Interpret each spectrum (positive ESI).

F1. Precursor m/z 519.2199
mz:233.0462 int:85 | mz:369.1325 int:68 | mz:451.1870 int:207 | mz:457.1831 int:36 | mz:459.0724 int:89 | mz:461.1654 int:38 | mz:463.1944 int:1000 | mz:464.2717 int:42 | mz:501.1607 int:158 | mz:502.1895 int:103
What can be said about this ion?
Formula candidates: C22H35N2O12+ (score 0.37, explains 52%). Observed at 675 s.

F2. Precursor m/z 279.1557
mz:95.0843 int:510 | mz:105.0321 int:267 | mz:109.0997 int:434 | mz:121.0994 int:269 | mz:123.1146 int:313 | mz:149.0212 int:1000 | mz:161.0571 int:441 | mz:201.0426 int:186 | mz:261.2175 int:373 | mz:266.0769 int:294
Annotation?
Not annotated. Observed at 698 s.

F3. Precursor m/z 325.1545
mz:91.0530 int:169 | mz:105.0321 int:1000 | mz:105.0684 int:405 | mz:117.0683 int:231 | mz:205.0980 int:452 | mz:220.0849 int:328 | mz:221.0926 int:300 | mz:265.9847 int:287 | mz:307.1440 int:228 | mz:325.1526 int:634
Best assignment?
Precursor loses H2O to 307.1440. Observed at 759 s.

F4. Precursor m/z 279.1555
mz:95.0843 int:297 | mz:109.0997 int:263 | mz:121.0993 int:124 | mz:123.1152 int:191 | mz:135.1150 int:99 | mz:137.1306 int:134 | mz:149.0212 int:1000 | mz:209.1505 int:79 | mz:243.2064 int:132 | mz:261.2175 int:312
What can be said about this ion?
Unknown. Observed at 761 s.

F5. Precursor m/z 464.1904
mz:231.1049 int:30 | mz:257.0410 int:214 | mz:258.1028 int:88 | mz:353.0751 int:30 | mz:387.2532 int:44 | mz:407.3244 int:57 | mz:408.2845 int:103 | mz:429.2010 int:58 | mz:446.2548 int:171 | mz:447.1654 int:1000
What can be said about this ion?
Precursor loses NH3 to 447.1654. Observed at 950 s.

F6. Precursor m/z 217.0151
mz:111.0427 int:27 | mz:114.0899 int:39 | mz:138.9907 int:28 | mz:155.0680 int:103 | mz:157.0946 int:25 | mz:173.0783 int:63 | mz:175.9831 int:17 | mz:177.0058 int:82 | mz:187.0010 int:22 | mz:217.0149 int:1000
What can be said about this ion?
No confident match or formula. Observed at 1187 s.

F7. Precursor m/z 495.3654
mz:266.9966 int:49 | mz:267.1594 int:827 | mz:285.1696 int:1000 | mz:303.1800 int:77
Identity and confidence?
Formula candidates: C29H51O6+ (score 0.15, explains 79%); C27H52NaO6+ (score 0.12, explains 79%). Observed at 1216 s.

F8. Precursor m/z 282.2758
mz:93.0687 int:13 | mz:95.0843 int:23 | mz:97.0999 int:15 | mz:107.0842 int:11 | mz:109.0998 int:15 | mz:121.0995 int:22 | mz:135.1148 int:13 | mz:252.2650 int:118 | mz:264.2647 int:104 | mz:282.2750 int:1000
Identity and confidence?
Precursor loses H2O to 264.2647, CH2O to 252.2650. Observed at 1272 s.

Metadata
Organism: Homo sapiens
Instrument: LTQ Orbitrap Velos
Preparation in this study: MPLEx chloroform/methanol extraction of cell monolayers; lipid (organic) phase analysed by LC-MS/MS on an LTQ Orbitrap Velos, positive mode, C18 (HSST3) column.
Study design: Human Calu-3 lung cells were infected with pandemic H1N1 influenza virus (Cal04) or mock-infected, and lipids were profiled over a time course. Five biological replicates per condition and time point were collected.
This injection: time: 24 h; extract: MPLEx chloroform/methanol, organic phase (lipids); method: lipidomics LC-MS/MS, positive mode, C18 column, LTQ Orbitrap Velos; treatment: pandemic H1N1 influenza virus (Cal04); material: cultured lung cells, lipid extract; strain: Calu-3
Project: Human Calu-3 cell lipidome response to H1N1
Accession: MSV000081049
